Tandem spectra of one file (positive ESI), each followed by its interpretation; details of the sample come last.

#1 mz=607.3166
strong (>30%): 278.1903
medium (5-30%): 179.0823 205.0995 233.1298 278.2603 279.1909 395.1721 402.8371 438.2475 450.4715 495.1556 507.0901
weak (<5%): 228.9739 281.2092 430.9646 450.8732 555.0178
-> Best ion formula, uncertain: C38H43N2O5+. Retention 4.6 min.
Peaks: 179.0823 C9H11N2O2+ | 278.1903 C20H24N+

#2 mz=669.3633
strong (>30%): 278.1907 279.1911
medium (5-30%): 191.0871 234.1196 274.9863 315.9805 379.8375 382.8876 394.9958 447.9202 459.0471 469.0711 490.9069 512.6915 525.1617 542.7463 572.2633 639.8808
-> Best ion formula, uncertain: C42H50N2NaO4+. This scan alone may not settle the call. Retention 4.6 min.

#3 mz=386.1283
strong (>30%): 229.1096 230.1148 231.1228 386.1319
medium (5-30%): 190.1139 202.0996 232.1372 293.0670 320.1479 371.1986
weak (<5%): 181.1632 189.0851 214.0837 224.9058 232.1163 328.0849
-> Likely formula C18H19N5O3S ([M+H]+, ion C18H20N5O3S+). Retention 5.4 min.
Peaks: 229.1096 C14H15NO2+• | 231.1228 C12H15N4O+ | 232.1163 C14H18NS+ | 293.0670 C15H9N4O3+ (loss of C3H11NS) | 328.0849 C15H14N5O2S+ (loss of C3H6O) | 386.1319 precursor
Candidates for C18H19N5O3S [M+H]+, with the chance of each: Nc1ccc(S(=O)(=O)Nc2nc3ccccc3nc2N2CCOCC2)cc1 0.21 | something else 0.79

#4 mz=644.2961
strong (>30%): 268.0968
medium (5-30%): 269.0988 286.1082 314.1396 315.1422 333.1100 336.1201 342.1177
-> Ranked ion formulas (unconfirmed): C36H42N3O8+ 0.09. Retention 5.6 min.

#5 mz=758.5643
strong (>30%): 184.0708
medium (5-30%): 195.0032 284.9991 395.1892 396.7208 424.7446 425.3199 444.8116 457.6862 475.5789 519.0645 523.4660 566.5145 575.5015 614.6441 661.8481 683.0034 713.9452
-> Ion formula C42H81NO8P+; adduct and structure open. This scan alone may not settle the call. Retention 7.5 min.

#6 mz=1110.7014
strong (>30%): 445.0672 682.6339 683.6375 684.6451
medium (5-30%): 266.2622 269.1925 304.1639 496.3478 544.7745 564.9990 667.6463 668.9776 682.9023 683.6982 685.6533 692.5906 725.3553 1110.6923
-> Best ion formula, uncertain: C54H106NNaO18P+. This ion alone may not settle the call. Retention 8.3 min.

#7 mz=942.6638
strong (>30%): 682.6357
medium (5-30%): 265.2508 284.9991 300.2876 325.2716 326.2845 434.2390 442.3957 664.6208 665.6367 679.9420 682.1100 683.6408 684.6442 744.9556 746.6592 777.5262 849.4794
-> A weak lead: PI-Cer 42:0;O5, C48H96NO14P, [M+H]+. Retention 8.9 min.
Peaks: 284.9991 C7H10O10P+ | 326.2845 C23H36N+ | 434.2390 C20H36NO9+ | 664.6208 C42H82NO4+ | 682.6357 C42H84NO5+

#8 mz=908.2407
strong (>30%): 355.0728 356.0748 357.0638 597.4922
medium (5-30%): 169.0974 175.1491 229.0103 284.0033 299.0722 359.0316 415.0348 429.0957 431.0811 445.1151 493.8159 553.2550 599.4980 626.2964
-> Likely siloxane background ion. This scan alone may not settle the call. Retention 9.9 min.

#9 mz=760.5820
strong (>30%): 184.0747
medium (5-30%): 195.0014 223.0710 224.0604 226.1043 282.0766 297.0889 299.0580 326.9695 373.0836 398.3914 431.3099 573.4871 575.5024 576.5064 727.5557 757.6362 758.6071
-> Probably PC 34:1, C42H82NO8P, as [M+H]+. Retention 10.1 min.

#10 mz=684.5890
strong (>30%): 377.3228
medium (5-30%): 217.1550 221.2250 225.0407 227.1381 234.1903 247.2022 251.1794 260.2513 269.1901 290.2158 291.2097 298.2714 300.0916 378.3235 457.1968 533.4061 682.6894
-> Best ion formula, uncertain: C39H78N3O6+. This ion alone may not settle the call. Retention 10.7 min.

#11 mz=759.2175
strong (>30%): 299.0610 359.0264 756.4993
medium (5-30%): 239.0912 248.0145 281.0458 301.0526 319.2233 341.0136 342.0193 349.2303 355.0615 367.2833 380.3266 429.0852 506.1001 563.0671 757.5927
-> Likely siloxane background ion. This scan alone may not settle the call. Retention 11.1 min.

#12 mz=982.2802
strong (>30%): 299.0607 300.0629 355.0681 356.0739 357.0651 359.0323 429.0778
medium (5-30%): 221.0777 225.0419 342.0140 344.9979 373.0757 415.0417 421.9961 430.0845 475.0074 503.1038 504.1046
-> Best ion formula, uncertain: C43H52NO25+. Retention 11.5 min.
Peaks: 225.0419 C13H7NO3+• | 299.0607 C9H15O11+ | 342.0140 C5H12NO16+ | 355.0681 C18H13NO7+• | 357.0651 C11H17O13+ | 373.0757 C15H17O11+ | 421.9961 C13H10O16+• | 504.1046 C12H26NO20+

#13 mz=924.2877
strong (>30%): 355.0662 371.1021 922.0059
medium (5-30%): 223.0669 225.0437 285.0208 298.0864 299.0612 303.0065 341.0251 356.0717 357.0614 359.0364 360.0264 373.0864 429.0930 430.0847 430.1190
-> Likely siloxane background ion. This scan alone may not settle the call. Retention 11.7 min.

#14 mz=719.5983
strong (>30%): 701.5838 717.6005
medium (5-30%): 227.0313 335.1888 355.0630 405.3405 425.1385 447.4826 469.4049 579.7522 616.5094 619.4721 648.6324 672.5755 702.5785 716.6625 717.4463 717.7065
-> Best ion formula, uncertain: C46H80NaO4+. This scan alone may not settle the call. Retention 11.9 min.

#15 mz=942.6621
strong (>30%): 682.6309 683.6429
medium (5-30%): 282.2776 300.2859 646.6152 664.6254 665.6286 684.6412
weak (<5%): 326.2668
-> Probably PI-Cer 42:0;O5, C48H96NO14P, as [M+H]+. Retention 12.2 min.
Peaks: 282.2776 C18H36NO+ | 646.6152 C42H80NO3+ | 664.6254 C42H82NO4+ | 682.6309 C42H84NO5+ | 683.6429 C43H88O3P+ | 684.6412 C42H87NO3P+

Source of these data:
Instrument: maXis
Method: C18 reversed phase, ESI, maXis Q-TOF
Run type: standard
Study: NSF T septentrionalis Fungus Gardens Extracts 01
